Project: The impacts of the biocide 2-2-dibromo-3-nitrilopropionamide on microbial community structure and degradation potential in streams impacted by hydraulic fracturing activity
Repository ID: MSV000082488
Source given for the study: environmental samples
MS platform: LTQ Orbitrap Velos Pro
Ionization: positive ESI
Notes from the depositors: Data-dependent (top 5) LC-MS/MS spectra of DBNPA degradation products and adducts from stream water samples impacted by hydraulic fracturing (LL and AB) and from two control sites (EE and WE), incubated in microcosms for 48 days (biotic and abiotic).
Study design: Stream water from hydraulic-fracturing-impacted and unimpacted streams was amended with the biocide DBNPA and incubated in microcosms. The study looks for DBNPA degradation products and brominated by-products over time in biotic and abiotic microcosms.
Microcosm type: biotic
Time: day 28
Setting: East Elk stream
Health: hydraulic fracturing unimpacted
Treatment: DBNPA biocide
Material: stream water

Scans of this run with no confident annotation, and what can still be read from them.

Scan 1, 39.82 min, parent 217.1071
155.0703 999 C8H11O3+ loss of C2H6O2
199.0966 458 C10H15O4+ loss of H2O
173.0809 396 C8H13O4+ loss of C2H4O
120.0236 114
111.0805 51 C7H11O+ loss of C3H6O4
111.0440 49 C6H7O2+ loss of C4H10O3
-> Tentative composition C10H17O5+. The call may need more than this one scan.
Chance of each structure: bis(2-hydroxyethyl) hexanedioate, O=C(CCCCC(=O)OCCO)OCCO as [M+H-H2O]+ 0.10; Lactone G (AA-DEG), O=C1CCCCC(=O)OCCOCCO1 as [M+H]+ 0.10; 6-[2-(2-hydroxyethoxy)ethoxy]-6-oxohexanoic acid, O=C(O)CCCCC(=O)OCCOCCO as [M+H-H2O]+ 0.07; something else 0.73

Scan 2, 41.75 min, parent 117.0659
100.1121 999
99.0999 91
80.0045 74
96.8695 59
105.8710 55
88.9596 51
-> C4H9N2O2+; most likely C4H8N2O2 as [M+H]+. No structure assigned. Some main peaks are unassigned, so the spectrum may be mixed.

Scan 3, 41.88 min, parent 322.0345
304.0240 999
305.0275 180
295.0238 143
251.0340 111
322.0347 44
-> Precursor loses H2O to 304.0240, HCN to 295.0238. Ranked ion formulas (unconfirmed): C9H12N3O8S+ 0.24.

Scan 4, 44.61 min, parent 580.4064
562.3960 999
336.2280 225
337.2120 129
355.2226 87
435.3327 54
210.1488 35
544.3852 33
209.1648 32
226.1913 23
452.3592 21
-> Precursor loses H2O to 562.3960.

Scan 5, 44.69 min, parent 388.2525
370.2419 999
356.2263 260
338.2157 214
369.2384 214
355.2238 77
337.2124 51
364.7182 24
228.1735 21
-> Precursor loses H2O to 370.2419, CH4O to 356.2263. Ranked ion formulas (unconfirmed): C20H38NO4S+ 0.32.

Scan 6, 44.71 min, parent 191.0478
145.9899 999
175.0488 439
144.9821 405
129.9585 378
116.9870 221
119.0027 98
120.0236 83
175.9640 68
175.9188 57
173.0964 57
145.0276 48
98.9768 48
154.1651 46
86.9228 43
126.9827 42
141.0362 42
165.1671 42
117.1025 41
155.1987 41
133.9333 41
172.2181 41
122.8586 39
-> Likely metal adduct ion.

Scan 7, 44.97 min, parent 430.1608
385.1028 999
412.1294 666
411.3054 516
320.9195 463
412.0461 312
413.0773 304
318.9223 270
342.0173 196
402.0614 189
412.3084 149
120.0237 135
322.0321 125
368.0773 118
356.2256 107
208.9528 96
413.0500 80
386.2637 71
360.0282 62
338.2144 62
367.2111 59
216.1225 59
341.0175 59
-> Tentative composition C21H24N3O7+. Some main peaks are unassigned, so the spectrum may be mixed.

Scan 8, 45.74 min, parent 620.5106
602.5006 999 C35H64N5O3+ loss of H2O
394.3431 422 C23H44N3O2+
343.3069 331 C18H39N4O2+
453.3440 286 C24H45N4O4+ loss of C11H21N
435.3333 164 C24H43N4O3+ loss of C11H23NO
376.3326 147 C23H42N3O+
209.1650 117 C12H21N2O+
336.2284 108 C18H30N3O3+
620.5115 91 C35H66N5O4+ precursor
504.3799 77 C29H50N3O4+ loss of C6H16N2
210.1491 53 C12H20NO2+
278.2115 49 C17H28NO2+
377.3169 46 C23H41N2O2+
603.5059 38
337.2124 35
226.1916 30
493.4476 28
326.2801 25
260.2010 25
227.1756 23
-> Tentative composition C35H66N5O4+.

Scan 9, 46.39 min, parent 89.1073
72.0807 999 C4H10N+ loss of NH3
71.0685 141
77.9987 74
72.0446 70
64.0096 62
70.9287 58
60.9331 56
-> Tentatively Putrescine, NCCCCN (C4H12N2, [M+H]+). The call may need more than this one scan.
Chance of each structure for C4H12N2 [M+H]+: Putrescine, NCCCCN 0.64; something else 0.36

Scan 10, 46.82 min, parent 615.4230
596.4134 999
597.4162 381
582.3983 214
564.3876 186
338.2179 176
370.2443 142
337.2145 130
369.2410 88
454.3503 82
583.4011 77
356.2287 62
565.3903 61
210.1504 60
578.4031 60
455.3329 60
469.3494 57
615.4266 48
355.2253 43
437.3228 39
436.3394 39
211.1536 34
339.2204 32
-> C31H57N4O8+; most likely C31H56N4O8 as [M+H]+. No structure assigned. What was isolated is the M+2 isotope of that ion.

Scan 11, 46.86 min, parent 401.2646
383.2540 999 C20H35N2O5+ loss of H2O
369.2384 562 C19H33N2O5+ loss of CH4O
337.2122 444 C18H29N2O4+ loss of C2H8O2
355.2228 376 C18H31N2O5+ loss of C2H6O
227.1755 38
338.2155 28
356.2266 23
228.1594 22
242.1749 20
-> [M+H]+ of C20H36N2O6; a weak lead is COC(=O)CCCCC(=O)NCCCCCCNC(=O)CCCCC(=O)OC or something close to it.
Chance of each structure for C20H36N2O6 [M+H]+: COC(=O)CCCCC(=O)NCCCCCCNC(=O)CCCCC(=O)OC 0.25; something else 0.75

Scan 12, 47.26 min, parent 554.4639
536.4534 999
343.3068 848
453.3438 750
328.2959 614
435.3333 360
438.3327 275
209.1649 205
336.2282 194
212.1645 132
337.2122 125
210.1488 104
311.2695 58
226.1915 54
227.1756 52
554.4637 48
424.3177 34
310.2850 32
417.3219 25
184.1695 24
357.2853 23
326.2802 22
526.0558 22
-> Precursor loses H2O to 536.4534.

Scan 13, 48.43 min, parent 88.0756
70.0651 999 C4H8N+ loss of H2O
71.0491 156 C4H7O+ loss of NH3
76.8675 26
66.5809 24
66.1473 23
86.2167 22
72.0764 22
77.3099 21
84.3704 21
79.2871 21
-> C4H10NO+; most likely C4H9NO as [M+H]+. No structure assigned.
Chance of each structure for C4H9NO [M+H]+: 2-methylazetidin-2-ol, CC1(O)CCN1 0.18; 3-amino-2-methylprop-2-en-1-ol, CC(=CN)CO 0.14; 3-aminobut-3-en-2-ol, C=C(N)C(C)O 0.12; 2-(1-Aziridinyl)ethanol, OCCN1CC1 0.05; something else 0.51

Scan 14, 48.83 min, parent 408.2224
363.1650 999 C16H27O9+ loss of C2H7N
277.1281 742 C12H21O7+ loss of C6H13NO2
259.1176 599 C12H19O6+ loss of C6H15NO3
345.1543 387 C16H25O8+ loss of C2H9NO
191.0915 85 C8H15O5+
155.0702 72 C8H11O3+
389.2798 61
173.0809 49 C8H13O4+
241.1072 47
390.2835 41
120.0236 30
399.2968 27
251.0471 22
-> C18H34NO9+; most likely C18H30O9 as [M+NH4]+. No structure assigned.
Chance of each structure for C18H30O9 [M+NH4]+: CCOC(=O)CC(C)OC(=O)CC(C)OC(=O)CC(C)OC(=O)CC(C)O (in silico) 0.18; something else 0.82

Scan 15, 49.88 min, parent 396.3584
328.2958 999 C18H38N3O2+ loss of C5H8
212.1646 594 C12H22NO2+ loss of C11H24N2
168.1747 333 C11H22N+
209.1649 240 C12H21N2O+ loss of C11H25NO
184.1696 210 C11H22NO+
295.2380 195 C17H31N2O2+ loss of C6H15N
378.2831 193
396.3585 158 C23H46N3O2+ precursor
227.1755 117 C12H23N2O2+ loss of C11H23N
185.2012 100 C11H25N2+
310.2852 81 C18H36N3O+ loss of C5H10O
378.1168 80
210.1488 39
166.1589 29
378.3482 26
-> Tentative composition C23H46N3O2+.

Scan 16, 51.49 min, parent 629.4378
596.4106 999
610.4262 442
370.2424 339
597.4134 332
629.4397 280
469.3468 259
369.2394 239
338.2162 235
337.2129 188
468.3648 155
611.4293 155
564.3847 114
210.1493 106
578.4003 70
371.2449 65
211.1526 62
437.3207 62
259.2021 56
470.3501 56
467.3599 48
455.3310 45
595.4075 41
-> Tentative composition C32H59N4O8+. What was isolated is the M+2 isotope of that ion.

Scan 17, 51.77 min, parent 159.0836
131.0524 999 C6H11OS+ loss of C2H4
117.0367 396 C5H9OS+ loss of C3H6
96.9609 237
120.0238 194
141.1102 155
77.0053 141 C2H5OS+ loss of C6H10
115.1232 116
149.0630 66
126.8543 54
100.0747 54
107.1103 53
149.1341 52
113.0021 51
125.8970 51
-> Tentative composition C8H15OS+. The call may need more than this one scan.

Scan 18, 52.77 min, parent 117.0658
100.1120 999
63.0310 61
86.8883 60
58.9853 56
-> Tentative composition C4H9N2O2+. Some main peaks are unassigned, so the spectrum may be mixed.

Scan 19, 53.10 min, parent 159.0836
131.0523 999 C6H11OS+ loss of C2H4
117.0367 292 C5H9OS+ loss of C3H6
141.1104 165
77.0053 161 C2H5OS+ loss of C6H10
115.1229 65
114.0910 63
141.0731 59 C8H13S+ loss of H2O
120.0233 55
91.0893 47
130.1197 45
114.8744 44
152.0236 41
126.0400 40
97.9946 38
87.8887 36
108.8634 35
87.9459 32
-> Tentative composition C8H15OS+. The call may need more than this one scan.

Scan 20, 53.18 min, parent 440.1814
395.1240 999 C21H19N2O6+ loss of C2H7N
413.0770 351
412.0935 333
422.1136 259
395.0655 90
202.0498 77 C11H8NO3+
423.1163 49
394.0828 47
265.0601 25
366.0866 24
-> C23H26N3O6+; most likely C23H25N3O6 as [M+H]+. No structure assigned.
Chance of each structure for C23H25N3O6 [M+H]+: CCC(O)(C(=O)O)c1cc2n(c(=O)c1CO)Cc1cc3c(CN(C)C)c(O)ccc3nc1-2 0.28; something else 0.72

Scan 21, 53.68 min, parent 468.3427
369.2384 999 C19H33N2O5+ loss of C6H13N
210.1489 845 C12H20NO2+
436.3171 720 C24H42N3O4+ loss of CH4O
337.2122 490 C18H29N2O4+ loss of C7H17NO
309.2537 267 C18H33N2O2+ loss of C7H13NO3
450.3330 251 C25H44N3O4+ loss of H2O
182.1540 195 C11H20NO+
242.1751 112 C13H24NO3+
308.2698 55 C18H34N3O+ loss of C7H12O4
228.1594 47 C12H22NO3+
326.2803 30
259.2016 27
227.1754 23
-> C25H46N3O5+; most likely C25H45N3O5 as [M+H]+. No structure assigned.

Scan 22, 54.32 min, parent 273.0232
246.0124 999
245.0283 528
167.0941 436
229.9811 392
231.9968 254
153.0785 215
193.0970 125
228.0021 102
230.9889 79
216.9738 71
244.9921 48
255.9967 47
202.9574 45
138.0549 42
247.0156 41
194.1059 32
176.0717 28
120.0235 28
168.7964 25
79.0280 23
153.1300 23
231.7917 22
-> Precursor loses HCN to 246.0124, CO to 245.0283, CH3NO to 228.0021. Ranked ion formulas (unconfirmed): C10H14BrN2O2+ 0.38.
